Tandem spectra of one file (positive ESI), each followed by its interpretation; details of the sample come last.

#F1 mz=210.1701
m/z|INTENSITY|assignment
87.044|19.0|C4H7O2+
89.060|45.4|C4H9O2+
107.070|100.0|C4H11O3+
175.097|4.3|
Identity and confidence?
Best ion formula, uncertain: C9H24NO4+. Estimated probability 0.68. Elutes at 2.3 min.

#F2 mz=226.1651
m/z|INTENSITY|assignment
89.060|47.8|C4H9O2+
103.075|100.0|C5H11O2+ (*CCOCCOC)
121.086|3.9|
133.086|31.2|C6H13O3+
147.102|12.4|C7H15O3+ (*CCOCCOCCOC)
165.112|4.1|C7H17O4+
177.112|4.0|C8H17O4+
208.061|11.1|
209.139|64.0|C9H21O5+
Best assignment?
Likely COCCOCCOCCOCCO (C9H20O5, [M+NH4]+). Estimated probability 0.81. Elutes at 3.0 min.
Candidates for C9H20O5 [M+NH4]+, with the chance of each: COCCOCCOCCOCCO 0.81 | none of these 0.19

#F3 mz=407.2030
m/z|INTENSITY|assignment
86.060|9.8|C4H8NO+
97.028|10.0|C5H5O2+
110.060|10.2|C6H8NO+
137.060|12.4|C8H9O2+
172.097|26.0|C8H14NO3+
191.070|9.1|C11H11O3+
258.134|10.1|C12H20NO5+
267.133|10.1|
285.144|12.2|C13H21N2O5+
303.155|44.9|C13H23N2O6+
321.166|100.0|C13H25N2O7+
371.182|11.9|C17H27N2O7+
389.192|73.0|C17H29N2O8+
407.201|62.3|C17H31N2O9+ (precursor)
Which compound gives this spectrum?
Best ion formula, uncertain: C17H31N2O9+. A better scan would help confirm this. Estimated probability 0.69. Elutes at 0.9 min.

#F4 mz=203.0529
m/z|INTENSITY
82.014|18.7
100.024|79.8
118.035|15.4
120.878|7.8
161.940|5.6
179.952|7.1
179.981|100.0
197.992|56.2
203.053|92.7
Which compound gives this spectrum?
Best ion formula, uncertain: C6H12NaO6+. A better scan would help confirm this. Some main peaks are unassigned, so the spectrum may be mixed. Elutes at 0.7 min.

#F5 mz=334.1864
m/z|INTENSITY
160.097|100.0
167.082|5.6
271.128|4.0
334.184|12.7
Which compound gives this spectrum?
Small ions: 160.097 C7H14NO3+. Formula candidates: C15H28NO7+ (score 0.72, explains 53%). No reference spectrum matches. Elutes at 1.2 min.

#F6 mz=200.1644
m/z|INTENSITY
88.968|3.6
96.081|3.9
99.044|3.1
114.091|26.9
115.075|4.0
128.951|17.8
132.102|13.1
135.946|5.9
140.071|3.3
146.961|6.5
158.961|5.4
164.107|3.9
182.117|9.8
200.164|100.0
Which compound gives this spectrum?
Ion C11H22NO2+, likely [M+H]+ of C11H21NO2; structure open. Elutes at 2.9 min.

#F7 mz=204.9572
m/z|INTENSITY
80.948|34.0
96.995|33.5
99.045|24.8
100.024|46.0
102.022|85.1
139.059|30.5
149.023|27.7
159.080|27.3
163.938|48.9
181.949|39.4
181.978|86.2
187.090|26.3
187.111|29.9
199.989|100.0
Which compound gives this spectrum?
No formula scored well. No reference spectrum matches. Elutes at 0.6 min.

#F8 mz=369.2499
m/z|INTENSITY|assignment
98.097|100.0|C6H12N+
114.091|10.9|C6H12NO+
128.071|13.6|C6H10NO2+
208.133|14.3|C12H18NO2+
225.160|63.6|C12H21N2O2+
259.097|7.4|
287.096|7.4|
305.112|15.4|
323.122|14.1|
333.103|11.1|
351.117|33.7|
351.156|18.9|
352.106|10.2|
352.143|9.0|
Annotation?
Best ion formula, uncertain: C18H33N4O4+. Estimated probability 0.79. Elutes at 3.0 min.
Candidates for C18H32N4O4 [M+H]+, with the chance of each: NC(=O)CCCCC(=O)NC1(NC(=O)CCCCC(N)=O)CCCCC1 (in silico) 0.14 | none of these 0.86

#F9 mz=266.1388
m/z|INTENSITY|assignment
111.044|2.5|C6H7O2+
115.075|1.3|C6H11O2+
143.070|1.6|C7H11O3+
161.082|1.3|C7H13O4+
180.101|1.5|
194.117|2.1|C11H16NO2+
202.123|1.4|C13H16NO+
217.108|2.0|
220.097|1.4|C12H14NO3+
220.133|1.5|C13H18NO2+
248.093|3.1|
248.129|2.1|C14H18NO3+
248.149|1.2|
266.139|100.0|C14H20NO4+ (precursor)
Identity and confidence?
The ion is C14H20NO4+. Estimated probability 0.95. Elutes at 1.1 min.

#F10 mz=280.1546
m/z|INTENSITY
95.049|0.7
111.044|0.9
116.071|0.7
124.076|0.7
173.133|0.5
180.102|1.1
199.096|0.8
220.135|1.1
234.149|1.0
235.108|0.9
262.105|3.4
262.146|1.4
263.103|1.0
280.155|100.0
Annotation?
Best ion formula, uncertain: C15H22NO4+. Elutes at 1.3 min.

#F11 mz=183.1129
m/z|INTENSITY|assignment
90.948|3.9|
98.060|57.7|C5H8NO+
113.964|64.6|
123.081|3.4|
124.076|100.0|C7H10NO+
131.974|16.8|
141.959|12.5|
159.969|10.3|
166.086|3.5|
183.113|25.3|C9H15N2O2+ (precursor)
What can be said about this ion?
Best ion formula, uncertain: C9H15N2O2+. Estimated probability 0.79. Elutes at 2.2 min.

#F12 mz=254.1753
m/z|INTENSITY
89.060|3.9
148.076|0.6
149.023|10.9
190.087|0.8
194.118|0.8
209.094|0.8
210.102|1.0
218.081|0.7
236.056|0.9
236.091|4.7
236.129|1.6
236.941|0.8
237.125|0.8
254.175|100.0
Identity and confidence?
Best ion formula, uncertain: C14H24NO3+. The call may need more than this one scan. Elutes at 1.5 min.

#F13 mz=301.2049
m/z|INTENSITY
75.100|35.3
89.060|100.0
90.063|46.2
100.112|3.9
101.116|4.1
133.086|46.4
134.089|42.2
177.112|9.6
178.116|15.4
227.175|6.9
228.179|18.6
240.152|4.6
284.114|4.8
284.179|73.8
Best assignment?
Precursor loses NH3 to 284.179. Small ions: 89.060 C4H9O2+. Commonly read as 89.060 (polyethylene glycol unit), though other structures fit. No formula scored well. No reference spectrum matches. Elutes at 3.1 min.

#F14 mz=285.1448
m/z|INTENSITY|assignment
97.028|3.0|C5H5O2+
128.070|1.4|C6H10NO2+
195.113|1.5|C10H15N2O2+
197.092|10.5|C9H13N2O3+
224.116|4.4|C11H16N2O3+•
225.124|5.5|C11H17N2O3+ (*N=C1CC(O)(CO)CC(NC=CC)=C1OC)
226.131|3.5|C11H18N2O3+•
239.103|8.0|C11H15N2O4+
239.139|6.7|C12H19N2O3+
241.191|1.7|
252.111|11.2|C12H16N2O4+•
267.135|1.5|C13H19N2O4+
270.121|14.5|C12H18N2O5+•
285.145|100.0|C13H21N2O5+ (precursor)
Annotation?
Likely Palythene, CC=CNC1=C(OC)C(=NCC(=O)O)CC(O)(CO)C1 (C13H20N2O5, [M+H]+). Likely class: Carboxylic acids and derivatives. Estimated probability 0.75. Elutes at 0.9 min.
Candidates for C13H20N2O5 [M+H]+, with the chance of each: Palythene, CC=CNC1=C(OC)C(=NCC(=O)O)CC(O)(CO)C1 0.75 | none of these 0.25

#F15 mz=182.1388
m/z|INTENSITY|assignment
89.060|25.1|C4H9O2+
103.075|100.0|C5H11O2+ (*CCOCCOC)
133.086|12.1|C6H13O3+
165.112|32.6|C7H17O4+
Identity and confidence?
Likely Triethylene glycol monomethyl ether, COCCOCCOCCO (C7H16O4, [M+NH4]+). Estimated probability 0.80. Elutes at 2.3 min.
Candidates for C7H16O4 [M+NH4]+, with the chance of each: Triethylene glycol monomethyl ether, COCCOCCOCCO 0.80 | none of these 0.20

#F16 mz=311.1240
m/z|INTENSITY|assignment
136.076|16.9|C8H10NO+
176.108|12.5|C11H14NO+
206.118|26.3|C12H16NO2+
247.107|15.2|
248.093|18.6|C13H14NO4+
249.124|31.1|C13H17N2O3+
265.119|23.4|C13H17N2O4+
267.134|29.1|C13H19N2O4+
275.102|13.9|
275.139|24.3|
293.114|71.3|C14H17N2O5+
293.151|71.4|
294.098|21.5|C14H16NO6+
311.124|100.0|C14H19N2O6+ (precursor)
What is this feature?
The ion is C14H19N2O6+. A better scan would help confirm this. Estimated probability 0.98. Elutes at 2.4 min.

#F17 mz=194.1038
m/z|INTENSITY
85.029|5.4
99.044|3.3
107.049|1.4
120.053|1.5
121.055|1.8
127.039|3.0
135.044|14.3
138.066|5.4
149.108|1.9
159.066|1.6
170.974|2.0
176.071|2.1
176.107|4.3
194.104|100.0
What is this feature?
Precursor loses H2O + NH3 to 159.066. Small ions: 149.108 C9H13N2+, 138.066 C6H8N3O+. No formula scored well. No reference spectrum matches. Elutes at 1.0 min.

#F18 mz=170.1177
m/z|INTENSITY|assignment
82.065|4.3|C5H8N+
85.065|4.3|C5H9O+
86.060|4.9|C4H8NO+
86.097|16.9|C5H12N+
110.060|73.9|C6H8NO+
111.044|7.6|C6H7O2+
124.076|8.7|C7H10NO+
124.112|10.5|C8H14N+
128.071|9.4|C6H10NO2+
142.123|98.5|C8H16NO+
152.071|29.6|
152.107|22.5|C9H14NO+
153.001|4.4|
170.117|100.0|C9H16NO2+ (precursor)
Identity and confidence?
[M+H-H2O]+ of C9H17NO3; best candidate, uncertain: 6-oxo-6-(propylamino)hexanoic acid, CCCNC(=O)CCCCC(=O)O. Estimated probability 0.69. Elutes at 2.7 min.
Candidates for C9H17NO3 [M+H-H2O]+, with the chance of each: 6-oxo-6-(propylamino)hexanoic acid, CCCNC(=O)CCCCC(=O)O 0.69 | none of these 0.31

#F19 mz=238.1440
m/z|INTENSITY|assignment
87.044|4.9|C4H7O2+
94.065|8.6|C6H8N+
106.065|7.7|C7H8N+
121.065|3.5|C8H9O+
150.091|3.5|C9H12NO+
161.060|4.7|C10H9O2+
174.128|3.4|C12H16N+
175.097|8.2|
176.070|3.7|C10H10NO2+
190.123|7.3|C12H16NO+
202.123|13.3|C13H16NO+
220.097|20.0|
220.133|18.2|C13H18NO2+
238.144|100.0|C13H20NO3+ (precursor)
Best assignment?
The ion is C13H20NO3+. Estimated probability 1.00. Elutes at 2.2 min.

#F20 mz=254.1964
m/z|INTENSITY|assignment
87.044|20.4|C4H7O2+
89.060|46.8|C4H9O2+
103.039|19.6|C4H7O3+
103.075|17.8|C5H11O2+
115.076|28.1|C6H11O2+
133.086|16.3|C6H13O3+
149.023|30.2|
151.097|100.0|C6H15O4+
180.138|20.0|
195.162|13.2|
209.140|33.5|
236.091|22.7|
236.126|22.0|
237.124|18.0|
Identity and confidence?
Ion C11H28NO5+, likely [M+NH4]+ of C11H24O5; structure open. Estimated probability 0.88. Elutes at 3.0 min.

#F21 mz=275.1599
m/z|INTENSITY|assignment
83.049|4.9|C5H7O+
98.060|4.6|C5H8NO+
99.044|5.7|C5H7O2+
109.028|4.9|C6H5O2+
114.091|100.0|C6H12NO+
126.055|5.6|C6H8NO2+
132.102|11.5|C6H14NO2+
144.066|12.8|C6H10NO3+
212.128|5.7|C11H18NO3+
230.139|30.2|C11H20NO4+
240.123|14.1|C12H18NO4+
257.151|5.6|C12H21N2O4+
What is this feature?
Ion C12H23N2O5+, likely [M+H]+ of C12H22N2O5; structure open. Estimated probability 0.88. Elutes at 2.8 min.

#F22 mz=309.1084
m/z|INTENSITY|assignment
229.097|2.5|C13H13N2O2+
245.092|3.9|C13H13N2O3+
245.130|1.8|
247.108|3.0|C13H15N2O3+
247.144|1.4|
255.076|7.3|C14H11N2O3+
263.104|4.5|C13H15N2O4+
265.119|1.4|C13H17N2O4+
273.087|29.5|C14H13N2O4+
273.120|2.7|
291.098|33.9|C14H15N2O5+
291.134|24.1|
292.128|1.4|
309.109|100.0|C14H17N2O6+ (precursor)
Which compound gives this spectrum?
Ion C14H17N2O6+, likely [M+H]+ of C14H16N2O6; structure open. Estimated probability 0.87. Elutes at 1.5 min.

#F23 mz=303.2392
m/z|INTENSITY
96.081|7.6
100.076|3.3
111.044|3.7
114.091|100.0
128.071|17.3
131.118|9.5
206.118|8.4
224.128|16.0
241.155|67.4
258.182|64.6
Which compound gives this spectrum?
Precursor loses C2H7N to 258.182. Formula candidates: C14H31N4O3+ (score 0.54, explains 70%). The first would be C14H30N4O3 as [M+H]+. If C14H31N4O3+: peaks explained: 258.182 C12H24N3O3+, 131.118 C6H15N2O+, 128.071 C6H10NO2+, 114.091 C6H12NO+, 96.081 C6H10N+. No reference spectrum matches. Elutes at 2.3 min.

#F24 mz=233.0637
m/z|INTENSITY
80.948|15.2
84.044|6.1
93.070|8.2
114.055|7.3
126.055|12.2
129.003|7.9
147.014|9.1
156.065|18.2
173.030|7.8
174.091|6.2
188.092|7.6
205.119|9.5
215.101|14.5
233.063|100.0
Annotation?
Small ions: 156.065 C7H10NO3+, 126.055 C6H8NO2+, 114.055 C5H8NO2+, 93.070 C7H9+, 84.044 C4H6NO+. Commonly read as 84.044 (glutamate or glutamine fragment), though other structures fit. No formula scored well. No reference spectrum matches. Elutes at 0.7 min.

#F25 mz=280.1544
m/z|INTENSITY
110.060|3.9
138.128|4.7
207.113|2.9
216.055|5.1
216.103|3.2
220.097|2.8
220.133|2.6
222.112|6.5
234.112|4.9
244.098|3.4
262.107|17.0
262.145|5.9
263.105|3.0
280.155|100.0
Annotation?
Best ion formula, uncertain: C15H22NO4+. Elutes at 2.9 min.

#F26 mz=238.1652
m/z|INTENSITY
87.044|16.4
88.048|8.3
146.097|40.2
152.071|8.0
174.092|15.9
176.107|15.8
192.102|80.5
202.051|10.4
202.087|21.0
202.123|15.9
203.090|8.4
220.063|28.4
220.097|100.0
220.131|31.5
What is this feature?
Best ion formula, uncertain: C10H24NO5+. Another ion of the same compound would help confirm this. Elutes at 2.3 min.

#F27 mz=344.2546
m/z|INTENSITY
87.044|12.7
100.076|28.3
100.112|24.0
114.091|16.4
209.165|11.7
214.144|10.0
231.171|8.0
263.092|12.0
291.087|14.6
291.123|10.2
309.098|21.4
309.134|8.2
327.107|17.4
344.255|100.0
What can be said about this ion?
The ion is C17H34N3O4+. A better scan would help confirm this. Elutes at 2.9 min.

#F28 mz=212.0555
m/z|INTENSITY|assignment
89.060|23.2|
120.044|3.6|C7H6NO+
132.044|2.8|C8H6NO+
133.086|12.1|
150.055|6.7|C8H8NO2+
153.055|2.7|C8H9O3+
177.113|2.3|
194.045|67.4|C9H8NO4+
195.123|19.0|
212.056|100.0|C9H10NO5+ (precursor)
What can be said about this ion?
Ion C9H10NO5+, likely [M+H]+ of C9H9NO5; structure open. Estimated probability 0.77. Elutes at 2.0 min.

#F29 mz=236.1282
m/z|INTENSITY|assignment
111.044|0.9|C6H7O2+
146.096|0.7|C10H12N+
152.071|0.7|C8H10NO2+
159.065|7.1|
162.091|0.9|C10H12NO+
172.112|0.9|C12H14N+
176.107|2.4|C11H14NO+
190.122|1.0|C12H16NO+
192.102|1.4|C11H14NO2+
200.107|0.8|C13H14NO+
218.080|0.9|
218.117|4.3|C13H16NO2+
219.112|0.7|
236.128|100.0|C13H18NO3+ (precursor)
Annotation?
Best ion formula, uncertain: C13H18NO3+. Estimated probability 0.80. Elutes at 1.1 min.

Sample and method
Source given for the study: environmental samples
MS platform: Q Exactive
Study design: Environmental dissolved organic matter (DOM) samples were collected from coral reefs in Mo'orea, Polynesia in 2021, apparently in a diel sampling design.
Material: reef water dissolved organic matter
Setting: coral reef
Study: Moorea2021 Diel PearlJam Recharge
Tags: Coral reefs, DOM
